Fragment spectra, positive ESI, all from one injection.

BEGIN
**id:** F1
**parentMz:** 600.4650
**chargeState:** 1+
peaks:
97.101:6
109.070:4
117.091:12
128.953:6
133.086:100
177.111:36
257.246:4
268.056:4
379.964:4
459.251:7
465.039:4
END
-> Likely Polidocanol, CCCCCCCCCCCCOCCOCCOCCOCCOCCOCCOCCOCCOCCO or a close isomer (C30H62O10, [M+NH4]+). Eluted at 1079 s.
Annotated peaks: 257.246 C16H33O2+ | 177.111 C8H17O4+ | 133.086 C6H13O3+ | 117.091 C6H13O2+ | 97.101 C7H13+
Possible structures for C30H62O10 [M+NH4]+ (probability): Polidocanol, CCCCCCCCCCCCOCCOCCOCCOCCOCCOCCOCCOCCOCCO: 0.87 | something else: 0.13

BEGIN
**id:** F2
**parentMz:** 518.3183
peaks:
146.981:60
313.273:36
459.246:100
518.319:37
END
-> A weak lead: LPC 16:0, C24H50NO7P, [M+Na]+. Eluted at 1076 s.
Annotated peaks: 518.319 C24H50NNaO7P+ (precursor) | 459.246 C21H41NaO7P+ | 313.273 C19H37O3+ | 146.981 C2H5NaO4P+

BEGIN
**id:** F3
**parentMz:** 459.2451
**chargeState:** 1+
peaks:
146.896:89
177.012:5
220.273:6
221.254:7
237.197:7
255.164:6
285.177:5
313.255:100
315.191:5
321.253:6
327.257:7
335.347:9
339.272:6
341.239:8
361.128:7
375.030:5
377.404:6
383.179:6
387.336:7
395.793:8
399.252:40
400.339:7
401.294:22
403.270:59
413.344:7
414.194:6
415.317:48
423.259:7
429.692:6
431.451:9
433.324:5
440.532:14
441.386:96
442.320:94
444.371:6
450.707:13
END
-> Best ion formula, uncertain: C21H41NaO7P+. This scan alone may not settle the call. Eluted at 1133 s.

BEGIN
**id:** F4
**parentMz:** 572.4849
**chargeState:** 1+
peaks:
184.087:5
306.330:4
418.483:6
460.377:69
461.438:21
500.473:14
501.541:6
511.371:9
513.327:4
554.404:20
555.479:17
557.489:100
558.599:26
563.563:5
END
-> Best ion formula, uncertain: C33H66NO6+. This scan alone may not settle the call. Eluted at 1128 s.

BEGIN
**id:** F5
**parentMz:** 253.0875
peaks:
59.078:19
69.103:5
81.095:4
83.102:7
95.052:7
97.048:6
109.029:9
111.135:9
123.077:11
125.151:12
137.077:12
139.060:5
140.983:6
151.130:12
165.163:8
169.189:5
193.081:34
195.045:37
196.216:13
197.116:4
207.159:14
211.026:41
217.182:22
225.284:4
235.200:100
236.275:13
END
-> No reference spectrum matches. Formula: undetermined. Small ions: 109.029 C6H5O2+. Eluted at 1103 s.

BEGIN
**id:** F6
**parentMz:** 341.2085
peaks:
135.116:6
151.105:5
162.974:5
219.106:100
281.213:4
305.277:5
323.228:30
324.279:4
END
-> Best ion formula, uncertain: C22H29O3+. Some main peaks are unassigned, so the spectrum may be mixed. Eluted at 1092 s.

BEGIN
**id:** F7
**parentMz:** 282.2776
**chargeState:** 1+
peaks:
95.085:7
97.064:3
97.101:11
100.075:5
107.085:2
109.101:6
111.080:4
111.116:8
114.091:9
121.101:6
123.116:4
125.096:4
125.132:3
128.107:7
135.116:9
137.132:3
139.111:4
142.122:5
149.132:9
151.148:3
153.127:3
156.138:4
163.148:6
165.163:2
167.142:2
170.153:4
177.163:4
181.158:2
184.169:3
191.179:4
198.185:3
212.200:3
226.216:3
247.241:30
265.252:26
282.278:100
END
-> A weak lead: FA 18:1 amide, C18H35NO, [M+H]+. Eluted at 1120 s.
Annotated peaks: 282.278 C18H36NO+ (precursor) | 265.252 C18H33O+ | 247.241 C18H31+ | 226.216 C14H28NO+ | 212.200 C13H26NO+ | 198.185 C12H24NO+ | 184.169 C11H22NO+ | 181.158 C12H21O+ | 170.153 C10H20NO+ | 167.142 C11H19O+ | 165.163 C12H21+ | 156.138 C9H18NO+ | 153.127 C10H17O+ | 151.148 C11H19+ | 149.132 C11H17+ | 142.122 C8H16NO+ | 139.111 C9H15O+ | 137.132 C10H17+ | 135.116 C10H15+ | 128.107 C7H14NO+ | 125.132 C9H17+ | 125.096 C8H13O+ | 123.116 C9H15+ | 121.101 C9H13+ | 114.091 C6H12NO+ | 111.116 C8H15+ | 111.080 C7H11O+ | 109.101 C8H13+ | 107.085 C8H11+ | 100.075 C5H10NO+ | 97.101 C7H13+ | 97.064 C6H9O+ | 95.085 C7H11+

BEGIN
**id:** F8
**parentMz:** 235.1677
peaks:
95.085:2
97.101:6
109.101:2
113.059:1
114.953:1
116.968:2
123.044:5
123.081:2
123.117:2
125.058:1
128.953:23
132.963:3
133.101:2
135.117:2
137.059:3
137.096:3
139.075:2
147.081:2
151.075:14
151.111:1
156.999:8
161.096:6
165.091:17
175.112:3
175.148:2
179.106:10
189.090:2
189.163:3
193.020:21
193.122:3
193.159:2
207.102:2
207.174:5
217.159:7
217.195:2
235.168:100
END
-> Ion C15H23O2+, likely [M+H]+ of C15H22O2; structure open. Eluted at 1109 s.
Annotated peaks: 235.168 C15H23O2+ (precursor) | 217.159 C15H21O+ | 207.174 C14H23O+ | 193.159 C13H21O+ | 193.122 C12H17O2+ | 189.163 C14H21+ | 179.106 C11H15O2+ | 175.148 C13H19+ | 175.112 C12H15O+ | 165.091 C10H13O2+ | 161.096 C11H13O+ | 151.111 C10H15O+ | 151.075 C9H11O2+ | 147.081 C10H11O+ | 139.075 C8H11O2+ | 137.096 C9H13O+ | 137.059 C8H9O2+ | 135.117 C10H15+ | 133.101 C10H13+ | 125.058 C7H9O2+ | 123.117 C9H15+ | 123.081 C8H11O+ | 123.044 C7H7O2+ | 113.059 C6H9O2+ | 109.101 C8H13+ | 97.101 C7H13+ | 95.085 C7H11+

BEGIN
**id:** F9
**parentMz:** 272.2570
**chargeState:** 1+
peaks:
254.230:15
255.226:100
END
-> Composition C16H34NO2+; not identified further. Eluted at 1087 s.

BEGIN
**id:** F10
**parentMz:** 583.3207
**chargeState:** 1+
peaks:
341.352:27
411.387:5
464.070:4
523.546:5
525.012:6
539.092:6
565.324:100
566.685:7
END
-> Best ion formula, uncertain: C32H48NaO8+. Some main peaks are unassigned, so the spectrum may be mixed. Eluted at 1091 s.

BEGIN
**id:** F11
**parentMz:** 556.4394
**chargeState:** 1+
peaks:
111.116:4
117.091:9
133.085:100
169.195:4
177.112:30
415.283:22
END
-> [M+NH4]+ of C28H58O9; a weak lead is Octaethylene glycol monododecyl ether, CCCCCCCCCCCCOCCOCCOCCOCCOCCOCCOCCOCCO or something close to it. Likely class: Organooxygen compounds. Eluted at 1096 s.
Annotated peaks: 177.112 C8H17O4+ | 169.195 C12H25+ | 133.085 C6H13O3+ | 117.091 C6H13O2+ | 111.116 C8H15+
Possible structures for C28H58O9 [M+NH4]+ (probability): Octaethylene glycol monododecyl ether, CCCCCCCCCCCCOCCOCCOCCOCCOCCOCCOCCOCCO: 0.69 | something else: 0.31

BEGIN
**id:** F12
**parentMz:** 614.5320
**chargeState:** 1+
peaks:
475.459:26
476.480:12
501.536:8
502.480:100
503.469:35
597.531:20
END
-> Reads as inorganic or metal-containing ion. This scan alone may not settle the call. Eluted at 1124 s.

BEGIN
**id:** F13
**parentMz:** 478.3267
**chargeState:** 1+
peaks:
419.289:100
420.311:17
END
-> A weak lead: LPC 16:0, C24H50NO7P, [M+H-H2O]+. This scan alone may not settle the call. Eluted at 1136 s.
Annotated peaks: 419.289 C22H44O5P+

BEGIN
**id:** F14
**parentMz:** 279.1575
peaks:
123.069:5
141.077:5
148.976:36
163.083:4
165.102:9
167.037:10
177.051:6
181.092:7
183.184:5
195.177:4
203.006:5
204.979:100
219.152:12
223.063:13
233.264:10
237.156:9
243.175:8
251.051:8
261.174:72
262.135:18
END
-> Composition C16H23O4+; not identified further. This scan alone may not settle the call. Some main peaks are unassigned, so the spectrum may be mixed. Eluted at 1126 s.

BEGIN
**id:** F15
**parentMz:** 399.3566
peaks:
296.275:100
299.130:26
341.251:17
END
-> Best ion formula, uncertain: C23H47N2O3+. This scan alone may not settle the call. Some main peaks are unassigned, so the spectrum may be mixed. Eluted at 1098 s.

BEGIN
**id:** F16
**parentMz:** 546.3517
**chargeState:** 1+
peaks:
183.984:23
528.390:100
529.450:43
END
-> Composition C28H53NO7P+; not identified further. This scan alone may not settle the call. Some main peaks are unassigned, so the spectrum may be mixed. Eluted at 1106 s.

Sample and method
Organism or sample type: Homo sapiens
Instrument: LTQ Orbitrap Velos
This injection: time: 0 hours; material: Calu-3 2B4 cells; treatment: MERS-CoV delta35 mutant infection; method: lipidomics, positive mode
Project: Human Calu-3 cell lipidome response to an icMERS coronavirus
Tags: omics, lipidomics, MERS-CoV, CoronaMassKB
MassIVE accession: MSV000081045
